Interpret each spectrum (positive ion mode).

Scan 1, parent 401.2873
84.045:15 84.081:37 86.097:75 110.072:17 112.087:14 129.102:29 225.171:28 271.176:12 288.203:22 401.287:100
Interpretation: Likely isoleucylleucylarginine, CCC(C)C(N)C(=O)NC(CC(C)C)C(=O)NC(CCCN=C(N)N)C(=O)O or a close isomer (C18H36N6O4, [M+H]+). Likely class: Polypeptides. RT 3.0 min.
Annotated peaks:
  401.287: precursor
  288.203: C12H26N5O3+
  271.176: C12H23N4O3+
  225.171: C11H21N4O+
  129.102: C6H13N2O+
  112.087: C5H10N3+
  110.072: C5H8N3+
  86.097: C5H12N+
  84.081: C5H10N+
  84.045: C4H6NO+

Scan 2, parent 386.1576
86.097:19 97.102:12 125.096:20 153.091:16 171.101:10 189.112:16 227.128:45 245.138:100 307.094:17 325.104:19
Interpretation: A weak lead: LPE 9:1;O2, C14H28NO9P, [M+H]+. RT 3.9 min.
Annotated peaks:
  325.104: C12H22O8P+
  307.094: C12H20O7P+
  245.138: C12H21O5+
  227.128: C12H19O4+
  189.112: C9H17O4+
  171.101: C9H15O3+
  153.091: C9H13O2+
  125.096: C8H13O+
  97.102: C7H13+
  86.097: C5H12N+

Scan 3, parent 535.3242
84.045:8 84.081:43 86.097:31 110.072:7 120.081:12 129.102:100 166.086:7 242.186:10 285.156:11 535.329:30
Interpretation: Fragments with one fitting formula: 129.102 C6H13N2O+, 120.081 C8H10N+, 110.072 C5H8N3+, 86.097 C5H12N+, 84.081 C5H10N+, 84.045 C4H6NO+. Often a marker: 86.097 (leucine or isoleucine immonium), 84.081 (lysine or pipecolate immonium); isomers are possible. RT 3.1 min.

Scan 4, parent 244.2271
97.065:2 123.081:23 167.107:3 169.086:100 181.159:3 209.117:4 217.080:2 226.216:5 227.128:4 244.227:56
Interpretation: Ion formula C14H30NO2+; adduct and structure open. Much of the strong signal is not assigned to this ion. RT 5.1 min.

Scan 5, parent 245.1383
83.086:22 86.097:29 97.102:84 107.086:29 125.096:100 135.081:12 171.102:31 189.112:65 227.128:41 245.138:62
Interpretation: Losses from the precursor: H2O to 227.128, C6H10O5 to 83.086. Fragments with one fitting formula: 171.102 C9H15O3+, 125.096 C8H13O+, 107.086 C8H11+, 97.102 C7H13+, 86.097 C5H12N+, 83.086 C6H11+. Often a marker: 86.097 (leucine or isoleucine immonium); isomers are possible. RT 4.9 min.

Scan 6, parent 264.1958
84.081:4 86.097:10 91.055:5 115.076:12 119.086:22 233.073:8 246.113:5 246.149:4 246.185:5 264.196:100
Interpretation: Likely formula C16H25NO2 ([M+H]+, ion C16H26NO2+). RT 4.4 min.
Annotated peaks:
  264.196: precursor
  246.185: C16H24NO+
  119.086: C9H11+
  115.076: C6H11O2+
  91.055: C7H7+
  86.097: C5H12N+
  84.081: C5H10N+

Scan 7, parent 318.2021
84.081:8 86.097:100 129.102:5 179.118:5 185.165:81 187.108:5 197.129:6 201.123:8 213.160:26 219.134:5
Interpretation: [M+H]+ of C14H27N3O5; a weak lead is Ile-Ser-Val, CCC(C)C(N)C(=O)NC(CO)C(=O)NC(C(=O)O)C(C)C or something close to it. Likely class: Polypeptides. RT 1.5 min.
Annotated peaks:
  219.134: C9H19N2O4+
  213.160: C11H21N2O2+
  201.123: C9H17N2O3+
  197.129: C10H17N2O2+
  187.108: C8H15N2O3+
  185.165: C10H21N2O+
  129.102: C6H13N2O+
  86.097: C5H12N+
  84.081: C5H10N+

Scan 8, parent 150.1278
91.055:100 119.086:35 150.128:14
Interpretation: Ion formula C10H16N+; adduct and structure open. Likely class: Benzene and substituted derivatives. RT 3.0 min.
Annotated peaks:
  150.128: precursor
  119.086: C9H11+
  91.055: C7H7+

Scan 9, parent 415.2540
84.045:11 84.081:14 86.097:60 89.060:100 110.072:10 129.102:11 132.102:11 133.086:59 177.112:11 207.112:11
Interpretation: Fragments with one fitting formula: 133.086 C6H13O3+, 132.102 C6H14NO2+, 129.102 C6H13N2O+, 110.072 C5H8N3+, 89.060 C4H9O2+, 86.097 C5H12N+, 84.081 C5H10N+, 84.045 C4H6NO+. Often a marker: 133.086 (polyethylene glycol unit), 89.060 (polyethylene glycol unit), 86.097 (leucine or isoleucine immonium); isomers are possible. RT 3.7 min.

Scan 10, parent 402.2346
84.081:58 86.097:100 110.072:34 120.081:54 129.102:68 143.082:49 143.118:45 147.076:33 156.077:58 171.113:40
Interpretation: Likely formula C17H31N5O6 ([M+H]+, ion C17H32N5O6+). Likely class: Polypeptides. RT 1.3 min.
Annotated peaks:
  171.113: C8H15N2O2+
  156.077: C6H10N3O2+
  147.076: C5H11N2O3+
  143.118: C7H15N2O+
  143.082: C6H11N2O2+
  129.102: C6H13N2O+
  120.081: C8H10N+
  110.072: C5H8N3+
  86.097: C5H12N+
  84.081: C5H10N+

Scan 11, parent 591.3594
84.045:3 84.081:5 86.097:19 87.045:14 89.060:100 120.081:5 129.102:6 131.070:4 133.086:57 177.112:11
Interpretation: Fragments with one fitting formula: 133.086 C6H13O3+, 129.102 C6H13N2O+, 120.081 C8H10N+, 89.060 C4H9O2+, 87.045 C4H7O2+, 86.097 C5H12N+, 84.081 C5H10N+. Often a marker: 133.086 (polyethylene glycol unit), 89.060 (polyethylene glycol unit), 86.097 (leucine or isoleucine immonium); isomers are possible. RT 4.5 min.

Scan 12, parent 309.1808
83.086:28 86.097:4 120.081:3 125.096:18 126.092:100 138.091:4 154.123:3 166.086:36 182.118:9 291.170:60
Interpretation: Tentative composition C16H25N2O4+. This spectrum alone may not be enough to confirm it. RT 5.2 min.
Annotated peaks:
  291.170: C16H23N2O3+
  182.118: C10H16NO2+
  166.086: C9H12NO2+
  138.091: C8H12NO+
  126.092: C7H12NO+
  125.096: C8H13O+
  83.086: C6H11+

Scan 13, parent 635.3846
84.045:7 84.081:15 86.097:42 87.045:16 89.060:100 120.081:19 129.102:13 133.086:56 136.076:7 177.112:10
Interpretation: Fragments with one fitting formula: 136.076 C8H10NO+, 133.086 C6H13O3+, 129.102 C6H13N2O+, 120.081 C8H10N+, 89.060 C4H9O2+, 87.045 C4H7O2+, 86.097 C5H12N+, 84.081 C5H10N+. Often a marker: 133.086 (polyethylene glycol unit), 120.081 (phenylalanine immonium), 89.060 (polyethylene glycol unit); isomers are possible. RT 4.7 min.

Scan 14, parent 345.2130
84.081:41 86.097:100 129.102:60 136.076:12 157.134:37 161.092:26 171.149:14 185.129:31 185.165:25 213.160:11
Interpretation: Likely formula C15H28N4O5 ([M+H]+, ion C15H29N4O5+). RT 1.4 min.
Annotated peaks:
  213.160: C11H21N2O2+
  185.165: C10H21N2O+
  185.129: C9H17N2O2+
  171.149: C9H19N2O+
  161.092: C6H13N2O3+
  157.134: C8H17N2O+
  136.076: C8H10NO+
  129.102: C6H13N2O+
  86.097: C5H12N+
  84.081: C5H10N+

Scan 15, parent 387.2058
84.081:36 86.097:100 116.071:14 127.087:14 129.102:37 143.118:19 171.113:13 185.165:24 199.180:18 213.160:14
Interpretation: Tentative composition C17H31N4O4S+. RT 3.3 min.
Annotated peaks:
  213.160: C11H21N2O2+
  199.180: C11H23N2O+
  185.165: C10H21N2O+
  171.113: C8H15N2O2+
  143.118: C7H15N2O+
  129.102: C6H13N2O+
  127.087: C6H11N2O+
  116.071: C5H10NO2+
  86.097: C5H12N+
  84.081: C5H10N+

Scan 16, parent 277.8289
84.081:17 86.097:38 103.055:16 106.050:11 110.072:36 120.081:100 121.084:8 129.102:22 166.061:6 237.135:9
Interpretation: No confident match or formula. RT 2.5 min.

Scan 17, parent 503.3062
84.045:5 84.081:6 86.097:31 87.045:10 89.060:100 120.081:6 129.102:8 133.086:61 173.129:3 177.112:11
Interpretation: Fragments with one fitting formula: 133.086 C6H13O3+, 129.102 C6H13N2O+, 120.081 C8H10N+, 89.060 C4H9O2+, 87.045 C4H7O2+, 86.097 C5H12N+, 84.081 C5H10N+. Often a marker: 133.086 (polyethylene glycol unit), 89.060 (polyethylene glycol unit), 86.097 (leucine or isoleucine immonium); isomers are possible. RT 4.3 min.

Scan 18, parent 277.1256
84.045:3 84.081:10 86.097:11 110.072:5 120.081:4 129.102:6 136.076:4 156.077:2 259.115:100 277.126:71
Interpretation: Candidate ion formulas, none certain: C8H17N6O5+, score 0.14. Losses from the precursor: H2O to 259.115. Fragments with one fitting formula: 129.102 C6H13N2O+. RT 1.9 min.

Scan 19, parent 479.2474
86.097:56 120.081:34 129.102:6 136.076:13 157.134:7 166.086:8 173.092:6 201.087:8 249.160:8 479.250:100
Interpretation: Tentative composition C21H36N4NaO7+. This ion alone may not settle the call. RT 4.7 min.
Annotated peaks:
  479.250: precursor
  249.160: C14H21N2O2+
  201.087: C8H13N2O4+
  173.092: C7H13N2O3+
  166.086: C9H12NO2+
  157.134: C8H17N2O+
  136.076: C8H10NO+
  129.102: C6H13N2O+
  120.081: C8H10N+
  86.097: C5H12N+

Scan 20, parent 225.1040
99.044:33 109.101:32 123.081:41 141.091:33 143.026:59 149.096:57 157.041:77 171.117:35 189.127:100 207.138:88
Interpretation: Likely formula C13H17ClO ([M+H]+, ion C13H18ClO+). RT 5.3 min.
Annotated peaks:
  189.127: C13H17O+
  171.117: C13H15+
  157.041: C8H10ClO+
  149.096: C10H13O+
  143.026: C7H8ClO+
  123.081: C8H11O+
  109.101: C8H13+

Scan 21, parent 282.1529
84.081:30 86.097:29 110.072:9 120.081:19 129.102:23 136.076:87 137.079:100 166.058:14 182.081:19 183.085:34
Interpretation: Fragments with one fitting formula: 136.076 C8H10NO+, 129.102 C6H13N2O+, 120.081 C8H10N+, 110.072 C5H8N3+, 86.097 C5H12N+, 84.081 C5H10N+. Often a marker: 136.076 (tyrosine immonium), 120.081 (phenylalanine immonium), 86.097 (leucine or isoleucine immonium); isomers are possible. RT 1.9 min.

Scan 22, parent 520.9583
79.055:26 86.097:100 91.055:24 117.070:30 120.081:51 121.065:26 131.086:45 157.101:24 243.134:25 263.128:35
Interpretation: Fragments with one fitting formula: 157.101 C12H13+, 131.086 C10H11+, 121.065 C8H9O+, 120.081 C8H10N+, 117.070 C9H9+, 91.055 C7H7+, 86.097 C5H12N+. Often a marker: 120.081 (phenylalanine immonium), 91.055 (benzyl or tropylium), 86.097 (leucine or isoleucine immonium); isomers are possible. RT 5.7 min.

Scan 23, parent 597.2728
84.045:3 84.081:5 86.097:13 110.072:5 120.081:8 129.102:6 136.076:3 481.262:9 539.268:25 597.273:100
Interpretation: Fragments with one fitting formula: 136.076 C8H10NO+, 129.102 C6H13N2O+, 120.081 C8H10N+, 110.072 C5H8N3+, 86.097 C5H12N+, 84.081 C5H10N+, 84.045 C4H6NO+. Often a marker: 120.081 (phenylalanine immonium), 110.072 (histidine immonium), 86.097 (leucine or isoleucine immonium); isomers are possible. RT 4.6 min.

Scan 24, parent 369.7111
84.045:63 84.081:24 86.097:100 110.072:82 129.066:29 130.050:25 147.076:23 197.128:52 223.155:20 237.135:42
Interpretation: Fragments with one fitting formula: 147.076 C5H11N2O3+, 130.050 C5H8NO3+, 129.066 C5H9N2O2+, 110.072 C5H8N3+, 86.097 C5H12N+, 84.081 C5H10N+, 84.045 C4H6NO+. Often a marker: 110.072 (histidine immonium), 86.097 (leucine or isoleucine immonium), 84.081 (lysine or pipecolate immonium); isomers are possible. RT 3.4 min.

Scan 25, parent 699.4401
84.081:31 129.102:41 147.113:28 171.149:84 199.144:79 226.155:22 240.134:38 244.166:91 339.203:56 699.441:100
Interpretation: Likely formula C32H58N8O9 ([M+H]+, ion C32H59N8O9+). RT 2.6 min.
Annotated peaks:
  699.441: precursor
  244.166: C11H22N3O3+
  240.134: C11H18N3O3+
  226.155: C11H20N3O2+
  199.144: C10H19N2O2+
  171.149: C9H19N2O+
  147.113: C6H15N2O2+
  129.102: C6H13N2O+
  84.081: C5H10N+

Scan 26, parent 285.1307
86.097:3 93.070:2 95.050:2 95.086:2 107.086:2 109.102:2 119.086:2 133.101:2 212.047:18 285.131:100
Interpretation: Fragments with one fitting formula: 133.101 C10H13+, 119.086 C9H11+, 109.102 C8H13+, 107.086 C8H11+, 95.086 C7H11+, 95.050 C6H7O+, 93.070 C7H9+. RT 4.9 min.

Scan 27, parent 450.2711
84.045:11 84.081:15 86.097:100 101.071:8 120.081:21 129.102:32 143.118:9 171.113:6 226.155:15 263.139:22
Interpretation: Tentative composition C22H36N5O5+. RT 4.5 min.
Annotated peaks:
  263.139: C14H19N2O3+
  226.155: C11H20N3O2+
  171.113: C8H15N2O2+
  143.118: C7H15N2O+
  129.102: C6H13N2O+
  120.081: C8H10N+
  101.071: C4H9N2O+
  86.097: C5H12N+
  84.081: C5H10N+
  84.045: C4H6NO+

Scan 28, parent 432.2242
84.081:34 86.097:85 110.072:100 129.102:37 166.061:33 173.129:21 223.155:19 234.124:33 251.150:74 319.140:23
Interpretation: Tentative composition C21H30N5O5+. RT 2.5 min.
Annotated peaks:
  319.140: C15H19N4O4+
  251.150: C12H19N4O2+
  234.124: C12H16N3O2+
  223.155: C11H19N4O+
  173.129: C8H17N2O2+
  166.061: C7H8N3O2+
  129.102: C6H13N2O+
  110.072: C5H8N3+
  86.097: C5H12N+
  84.081: C5H10N+

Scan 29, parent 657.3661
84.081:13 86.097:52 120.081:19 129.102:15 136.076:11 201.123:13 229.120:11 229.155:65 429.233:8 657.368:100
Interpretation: Fragments with one fitting formula: 136.076 C8H10NO+, 129.102 C6H13N2O+, 120.081 C8H10N+, 86.097 C5H12N+, 84.081 C5H10N+. Often a marker: 136.076 (tyrosine immonium), 120.081 (phenylalanine immonium), 86.097 (leucine or isoleucine immonium); isomers are possible. RT 4.8 min.

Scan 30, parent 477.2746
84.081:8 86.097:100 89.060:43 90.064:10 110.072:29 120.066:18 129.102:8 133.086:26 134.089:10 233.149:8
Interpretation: Fragments with one fitting formula: 133.086 C6H13O3+, 129.102 C6H13N2O+, 120.066 C4H10NO3+, 110.072 C5H8N3+, 89.060 C4H9O2+, 86.097 C5H12N+, 84.081 C5H10N+. Often a marker: 133.086 (polyethylene glycol unit), 110.072 (histidine immonium), 89.060 (polyethylene glycol unit); isomers are possible. RT 3.8 min.

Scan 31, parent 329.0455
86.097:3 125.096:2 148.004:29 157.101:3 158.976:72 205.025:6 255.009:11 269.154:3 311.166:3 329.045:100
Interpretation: Likely OCC1COC(Cn2ccnc2)(c2ccc(Cl)cc2Cl)O1 (C14H14Cl2N2O3, [M+H]+). Likely class: Benzene and substituted derivatives. RT 5.3 min.
Ranked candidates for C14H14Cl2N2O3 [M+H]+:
  OCC1COC(Cn2ccnc2)(c2ccc(Cl)cc2Cl)O1 0.81
  not listed 0.19
Annotated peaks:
  329.045: precursor
  255.009: C11H9Cl2N2O+
  158.976: C7H5Cl2+
  86.097: C5H12N+

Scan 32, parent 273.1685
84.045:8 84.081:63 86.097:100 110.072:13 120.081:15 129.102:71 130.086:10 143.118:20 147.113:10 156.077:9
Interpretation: Fragments with one fitting formula: 156.077 C6H10N3O2+, 143.118 C7H15N2O+, 129.102 C6H13N2O+, 120.081 C8H10N+, 110.072 C5H8N3+, 86.097 C5H12N+, 84.081 C5H10N+, 84.045 C4H6NO+. Often a marker: 120.081 (phenylalanine immonium), 86.097 (leucine or isoleucine immonium), 84.081 (lysine or pipecolate immonium); isomers are possible. RT 3.0 min.

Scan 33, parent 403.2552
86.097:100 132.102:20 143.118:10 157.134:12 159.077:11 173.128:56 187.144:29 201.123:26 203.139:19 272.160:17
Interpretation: Tentative composition C18H35N4O6+. RT 4.3 min.
Annotated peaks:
  272.160: C12H22N3O4+
  203.139: C9H19N2O3+
  201.123: C9H17N2O3+
  187.144: C9H19N2O2+
  173.128: C8H17N2O2+
  159.077: C6H11N2O3+
  157.134: C8H17N2O+
  143.118: C7H15N2O+
  132.102: C6H14NO2+
  86.097: C5H12N+

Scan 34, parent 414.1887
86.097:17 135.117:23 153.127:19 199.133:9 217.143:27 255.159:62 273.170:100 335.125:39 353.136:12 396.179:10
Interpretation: Candidate ion formulas, none certain: C16H33NO9P+, score 0.73; C21H29NNaO6+, score 0.26. Top candidate: [M+H]+ of C16H32NO9P. Under C16H33NO9P+: peaks explained: 396.179 C16H31NO8P+, 353.136 C14H26O8P+, 335.125 C14H24O7P+, 273.170 C14H25O5+, 255.159 C14H23O4+, 217.143 C11H21O4+, 199.133 C11H19O3+, 153.127 C10H17O+, 135.117 C10H15+, 86.097 C5H12N+. Losses from the precursor: C2H8NO4P to 273.170. RT 5.3 min.

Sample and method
Study organism: Lingulodinium
Acquired on: Q Exactive
Sample metadata: method: positive mode; material: seawater dissolved organic matter (PPL extracted); setting: coastal pier, red tide bloom
Title: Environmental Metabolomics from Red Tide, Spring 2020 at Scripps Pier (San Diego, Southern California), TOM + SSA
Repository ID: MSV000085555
